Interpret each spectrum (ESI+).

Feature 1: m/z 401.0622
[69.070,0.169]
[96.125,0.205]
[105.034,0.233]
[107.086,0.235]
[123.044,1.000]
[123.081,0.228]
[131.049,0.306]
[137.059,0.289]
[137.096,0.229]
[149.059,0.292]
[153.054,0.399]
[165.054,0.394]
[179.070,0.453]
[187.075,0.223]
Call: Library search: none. Candidate ion formulas, none certain: C18H13N2O9+ (score 0.27, explains 94%); C19H17N2O4S2+ (score 0.12, explains 94%). By mass alone: 137.096 C9H13O+, 123.081 C8H11O+, 107.086 C8H11+, 69.070 C5H9+. Observed at 7.0 min.

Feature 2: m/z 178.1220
[56.965,0.021]
[58.066,0.219] (C3H8N+)
[88.022,0.025]
[90.948,0.025]
[91.054,0.123] (C7H7+)
[119.049,0.492] (C8H7O+)
[120.052,0.026]
[128.951,0.067]
[146.961,0.027]
[147.044,0.060]
[150.951,0.022]
[172.952,0.024]
[178.123,1.000] (C11H16NO+ (precursor))
Call: Tentatively trimethyl(phenacyl)azanium, C[N+](C)(C)CC(=O)c1ccccc1 or a related isomer (C11H16NO, [M]+). (p = 0.51). Observed at 7.0 min.
Possible structures for C11H16NO [M]+ (probability): trimethyl(phenacyl)azanium, C[N+](C)(C)CC(=O)c1ccccc1: 0.43; not listed: 0.57

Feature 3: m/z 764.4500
[57.070,0.262] (C4H9+)
[67.055,0.113] (C5H7+)
[69.070,0.252] (C5H9+)
[70.065,0.479] (C4H8N+)
[74.060,0.512] (C3H8NO+)
[79.054,0.081] (C6H7+)
[81.070,0.483] (C6H9+)
[83.085,0.080] (C6H11+)
[85.101,0.244] (C6H13+)
[93.070,0.244] (C7H9+)
[95.085,0.561] (C7H11+)
[100.076,0.083] (C5H10NO+)
[105.070,0.301] (C8H9+)
[107.085,0.287] (C8H11+)
[109.101,0.476] (C8H13+)
[121.101,0.100] (C9H13+)
[127.039,0.487] (C6H7O3+)
[133.101,0.232] (C10H13+)
[135.117,0.244] (C10H15+)
[147.117,0.229] (C11H15+)
[151.148,0.109] (C11H19+)
[159.029,0.334] (C6H7O5+)
[159.065,0.085] (C7H11O4+)
[173.045,0.377] (C7H9O5+)
[186.149,0.326] (C10H20NO2+)
[187.060,0.862] (C8H11O5+)
[201.163,0.097] (C15H21+)
[236.202,0.087] (C15H26NO+)
[254.209,0.097]
[316.299,0.251] (C22H38N+)
[334.310,1.000] (C22H40NO+)
[352.322,0.846] (C22H42NO2+)
[353.326,0.096]
[370.331,0.250] (C22H44NO3+)
[385.090,0.099] (C20H17O8+)
[764.445,0.098] (C43H67KNO8+ (precursor))
Call: Best ion formula, uncertain: C43H67KNO8+. (p = 0.59). Observed at 7.0 min.

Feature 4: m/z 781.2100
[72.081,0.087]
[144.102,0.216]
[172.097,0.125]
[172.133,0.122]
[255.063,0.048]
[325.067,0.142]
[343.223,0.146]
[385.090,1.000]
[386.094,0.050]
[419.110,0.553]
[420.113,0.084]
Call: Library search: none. No confident formula. By mass alone: 144.102 C7H14NO2+, 72.081 C4H10N+. Observed at 7.1 min.

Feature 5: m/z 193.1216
[58.065,0.127]
[59.050,0.073] (C3H7O+)
[91.054,0.169] (C7H7+)
[93.070,0.675] (C7H9+)
[95.049,0.059] (C6H7O+)
[105.070,0.258] (C8H9+)
[107.086,0.485] (C8H11+)
[119.085,0.134] (C9H11+)
[121.101,1.000] (C9H13+)
[133.029,0.077]
[133.065,0.102] (C9H9O+)
[135.044,0.351] (C8H7O2+)
[137.060,0.754] (C8H9O2+)
[147.117,0.924] (C11H15+)
[151.076,0.110] (C9H11O2+)
[165.091,0.091] (C10H13O2+)
[175.112,0.287] (C12H15O+)
[193.122,0.370] (C12H17O2+ (precursor))
Call: Tentatively Senkyunolide A, CCCCC1OC(=O)C2=C1CCC=C2 (C12H16O2, [M+H]+). (p = 0.55). Observed at 7.0 min.
Possible structures for C12H16O2 [M+H]+ (probability): Senkyunolide A, CCCCC1OC(=O)C2=C1CCC=C2: 0.55; not listed: 0.45

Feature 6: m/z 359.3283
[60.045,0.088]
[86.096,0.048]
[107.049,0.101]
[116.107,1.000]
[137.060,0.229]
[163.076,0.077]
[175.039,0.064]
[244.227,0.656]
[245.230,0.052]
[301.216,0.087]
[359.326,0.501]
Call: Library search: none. Candidate ion formulas, none certain: C20H43N2O3+ (score 0.08, explains 76%). By mass alone: 60.045 C2H6NO+. Observed at 7.0 min.

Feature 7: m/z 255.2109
[56.965,0.083]
[69.070,0.071] (C5H9+)
[81.070,0.045] (C6H9+)
[95.085,0.096] (C7H11+)
[105.070,0.043] (C8H9+)
[107.085,0.053] (C8H11+)
[109.101,0.097] (C8H13+)
[119.086,0.081] (C9H11+)
[121.101,0.042] (C9H13+)
[123.117,0.048] (C9H15+)
[131.086,0.087] (C10H11+)
[133.101,0.069] (C10H13+)
[135.044,0.056]
[143.085,0.099] (C11H11+)
[145.101,0.134] (C11H13+)
[147.116,0.068] (C11H15+)
[149.133,0.047] (C11H17+)
[157.101,0.169] (C12H13+)
[159.117,0.110] (C12H15+)
[161.132,0.051] (C12H17+)
[165.018,0.047]
[171.117,0.135] (C13H15+)
[173.133,0.066] (C13H17+)
[183.031,0.074]
[185.132,0.248] (C14H17+)
[189.031,0.146]
[195.138,0.172]
[197.044,0.112]
[198.035,0.043]
[199.148,0.360] (C15H19+)
[203.028,0.077]
[212.033,0.678]
[213.164,0.107] (C16H21+)
[221.039,0.224]
[227.023,0.086]
[255.210,1.000] (C19H27+ (precursor))
Call: The ion is C19H27+. This scan alone may not settle the call. (p = 0.94). Observed at 7.0 min.

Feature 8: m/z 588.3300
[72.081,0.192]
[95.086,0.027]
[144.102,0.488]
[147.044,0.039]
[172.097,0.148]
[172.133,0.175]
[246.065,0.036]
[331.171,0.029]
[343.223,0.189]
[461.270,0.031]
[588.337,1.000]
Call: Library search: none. Candidate ion formulas, none certain: C34H47NNaO6+ (score 0.09, explains 100%). By mass alone: 95.086 C7H11+, 72.081 C4H10N+. Observed at 7.1 min.

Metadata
Instrument: Q-Exactive plus
Preparation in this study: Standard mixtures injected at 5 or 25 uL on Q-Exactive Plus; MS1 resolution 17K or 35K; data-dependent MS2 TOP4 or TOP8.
Dose: concentration level 1
Run type: standard
Material: NIH standard mixture
Method: MS1 resolution 17K, TOP8
Data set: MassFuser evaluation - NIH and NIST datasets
